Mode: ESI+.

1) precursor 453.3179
111.079 (rel. 15) | 115.034 (rel. 10) | 121.099 (rel. 10) | 123.082 (rel. 18) = C8H11O+ | 145.100 (rel. 6) |
147.117 (rel. 7) = C11H15+ | 159.118 (rel. 6) = C12H15+ | 173.139 (rel. 7) | 177.163 (rel. 6) | 453.319 (rel. 100) = precursor
Best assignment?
Ion C24H46NaO6+, likely [M+Na]+ of C24H46O6; structure open. This scan alone may not settle the call. (p = 0.86). tR 7.3 min.

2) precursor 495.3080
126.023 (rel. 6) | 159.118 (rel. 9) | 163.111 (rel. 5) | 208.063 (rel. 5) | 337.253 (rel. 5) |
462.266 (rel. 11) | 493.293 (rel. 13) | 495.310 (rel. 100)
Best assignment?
Composition C29H44NaO5+; not identified further. This ion alone may not settle the call. tR 6.1 min.

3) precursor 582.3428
146.061 (rel. 100) = C9H8NO+ | 147.064 (rel. 14) | 174.055 (rel. 68) = C10H8NO2+ | 192.065 (rel. 91) = C10H10NO3+ | 193.068 (rel. 11) |
252.271 (rel. 17) | 355.263 (rel. 62) = C24H35O2+ | 356.267 (rel. 17) | 494.277 (rel. 7) | 558.018 (rel. 8)
What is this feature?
Ion C34H48NO7+, likely [M+H]+ of C34H47NO7; structure open. This scan alone may not settle the call. (p = 0.83). tR 6.6 min.
Possible structures for C34H47NO7 [M+H]+ (probability): CC(CCC(=O)O)C1CCC2C3C(O)CC4CC(OC(=O)CC5C(=O)Nc6ccccc65)CCC4(C)C3CC(O)C12C (in silico): 0.18 | not listed: 0.82

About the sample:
Sample origin: Mus musculus
Mass spectrometer: maXis
Preparation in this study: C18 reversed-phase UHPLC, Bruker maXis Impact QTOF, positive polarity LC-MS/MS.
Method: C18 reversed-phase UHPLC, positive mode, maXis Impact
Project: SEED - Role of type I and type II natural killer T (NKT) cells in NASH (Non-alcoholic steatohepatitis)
